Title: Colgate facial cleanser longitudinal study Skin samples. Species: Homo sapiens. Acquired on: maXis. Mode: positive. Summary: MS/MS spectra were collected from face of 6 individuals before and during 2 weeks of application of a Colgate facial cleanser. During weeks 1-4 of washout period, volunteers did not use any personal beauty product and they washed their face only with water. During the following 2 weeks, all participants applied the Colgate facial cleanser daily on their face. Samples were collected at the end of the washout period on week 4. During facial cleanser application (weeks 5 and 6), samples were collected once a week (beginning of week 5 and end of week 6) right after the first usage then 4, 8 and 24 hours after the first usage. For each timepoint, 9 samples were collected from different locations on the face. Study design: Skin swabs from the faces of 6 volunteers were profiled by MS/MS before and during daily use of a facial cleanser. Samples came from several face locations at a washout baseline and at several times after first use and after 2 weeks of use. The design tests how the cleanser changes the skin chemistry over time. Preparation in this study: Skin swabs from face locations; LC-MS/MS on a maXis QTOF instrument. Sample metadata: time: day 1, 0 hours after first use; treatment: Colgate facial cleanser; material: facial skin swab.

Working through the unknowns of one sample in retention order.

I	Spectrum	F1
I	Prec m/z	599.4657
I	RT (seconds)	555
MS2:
[95.0840, 3]
[109.0962, 3]
[117.0891, 8]
[151.1157, 4]
[155.0803, 5]
[156.0906, 5]
[167.1026, 3]
[195.0025, 3]
[215.1448, 4]
[271.1533, 3]
[281.2445, 3]
[283.2572, 4]
[296.1920, 6]
[310.2823, 4]
[411.3647, 100] C29H47O+
[412.3624, 34]
[413.3755, 8] C29H49O+
[597.4738, 5]
Call: Tentative composition C38H63O5+. This scan alone may not settle the call.
Candidates for C38H62O5 [M+H]+, with the chance of each: CCC(CCC(C)C1CCC2C3C(=O)C=C4CC(OC(=O)CCCCCCCC(=O)O)CCC4(C)C3CCC12C)C(C)C (in silico): 0.10; none of these: 0.90

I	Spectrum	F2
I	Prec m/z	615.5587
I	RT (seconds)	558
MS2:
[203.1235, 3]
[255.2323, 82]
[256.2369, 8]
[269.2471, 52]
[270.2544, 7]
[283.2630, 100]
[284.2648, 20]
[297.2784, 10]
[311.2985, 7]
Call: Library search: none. Candidate ion formulas, none certain: C37H75O6+ (score 0.21, explains 63%).

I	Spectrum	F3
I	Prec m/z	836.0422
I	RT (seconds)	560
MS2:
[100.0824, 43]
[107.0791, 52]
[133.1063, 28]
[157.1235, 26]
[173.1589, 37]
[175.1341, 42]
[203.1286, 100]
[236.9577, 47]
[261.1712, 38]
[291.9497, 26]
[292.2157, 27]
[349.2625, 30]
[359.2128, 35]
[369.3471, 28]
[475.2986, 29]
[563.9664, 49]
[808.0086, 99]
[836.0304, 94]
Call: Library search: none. No formula scored well. Precursor loses C2H4 to 808.0086.

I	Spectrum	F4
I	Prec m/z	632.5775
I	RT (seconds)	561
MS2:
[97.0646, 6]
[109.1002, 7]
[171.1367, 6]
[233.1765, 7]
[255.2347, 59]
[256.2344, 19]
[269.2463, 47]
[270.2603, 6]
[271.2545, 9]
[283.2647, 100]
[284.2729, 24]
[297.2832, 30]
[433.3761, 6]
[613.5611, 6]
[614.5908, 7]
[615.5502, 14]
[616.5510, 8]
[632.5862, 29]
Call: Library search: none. No formula scored well. Precursor loses NH3 to 615.5502.

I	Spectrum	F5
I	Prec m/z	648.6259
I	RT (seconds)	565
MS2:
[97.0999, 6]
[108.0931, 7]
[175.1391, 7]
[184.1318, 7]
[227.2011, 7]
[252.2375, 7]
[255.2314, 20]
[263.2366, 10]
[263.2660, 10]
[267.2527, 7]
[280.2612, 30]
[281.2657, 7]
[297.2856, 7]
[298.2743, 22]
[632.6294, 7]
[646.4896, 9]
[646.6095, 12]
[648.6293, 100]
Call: Ion C42H82NO3+, likely [M+H]+ of C42H81NO3; structure open.

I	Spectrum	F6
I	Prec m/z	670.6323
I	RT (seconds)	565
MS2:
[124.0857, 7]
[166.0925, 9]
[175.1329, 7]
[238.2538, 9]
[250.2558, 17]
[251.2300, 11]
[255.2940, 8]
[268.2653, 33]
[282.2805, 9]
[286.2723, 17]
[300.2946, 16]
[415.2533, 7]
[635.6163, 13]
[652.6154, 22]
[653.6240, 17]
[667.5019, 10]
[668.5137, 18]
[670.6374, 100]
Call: Tentatively the lipid Cer 41:0;O4 (C41H83NO5, [M+H]+).

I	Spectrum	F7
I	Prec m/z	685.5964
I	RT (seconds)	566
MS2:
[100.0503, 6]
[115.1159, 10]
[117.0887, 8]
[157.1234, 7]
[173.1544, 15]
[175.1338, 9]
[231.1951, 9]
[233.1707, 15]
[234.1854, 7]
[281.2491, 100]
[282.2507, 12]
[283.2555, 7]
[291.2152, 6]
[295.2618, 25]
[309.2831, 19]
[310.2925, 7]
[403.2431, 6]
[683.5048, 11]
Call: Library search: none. No formula scored well. Fragments with one fitting formula: 173.1544 C10H21O2+, 157.1234 C9H17O2+.

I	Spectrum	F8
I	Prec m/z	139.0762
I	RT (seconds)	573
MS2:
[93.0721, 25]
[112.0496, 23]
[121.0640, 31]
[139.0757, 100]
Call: Tentative composition C8H11O2+.

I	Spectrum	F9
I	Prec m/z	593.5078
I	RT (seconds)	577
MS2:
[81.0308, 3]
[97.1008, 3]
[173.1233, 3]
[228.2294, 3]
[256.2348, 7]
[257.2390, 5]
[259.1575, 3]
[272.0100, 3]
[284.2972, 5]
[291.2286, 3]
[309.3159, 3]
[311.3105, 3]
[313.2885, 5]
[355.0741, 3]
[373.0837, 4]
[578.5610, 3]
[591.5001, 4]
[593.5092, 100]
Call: Tentative composition C35H70NaO5+. This ion alone may not settle the call.

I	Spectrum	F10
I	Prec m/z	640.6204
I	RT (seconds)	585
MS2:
[236.2372, 33] C16H30N+
[252.2705, 14]
[254.2488, 33] C16H32NO+
[264.2710, 15]
[272.2592, 17] C16H34NO2+
[281.2488, 100] C18H33O2+
[282.2496, 23]
[286.2746, 11] C17H36NO2+
[295.2665, 27]
[309.2794, 28] C20H37O2+
[431.3391, 15]
[620.6066, 11]
[622.6165, 25] C40H80NO3+
[623.6154, 18]
[637.5032, 40]
[637.6393, 12]
[638.5067, 40]
[640.6228, 87] C40H82NO4+ precursor
Call: Ion C40H82NO4+, likely [M+H]+ of C40H81NO4; structure open. Class: Sphingolipids. This scan alone may not settle the call.

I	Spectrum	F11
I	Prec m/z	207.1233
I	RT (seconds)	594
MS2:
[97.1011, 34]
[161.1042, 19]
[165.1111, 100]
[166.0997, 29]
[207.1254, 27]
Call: The ion is C10H15N4O+. This scan alone may not settle the call. Much of the strong signal is not assigned to this ion.
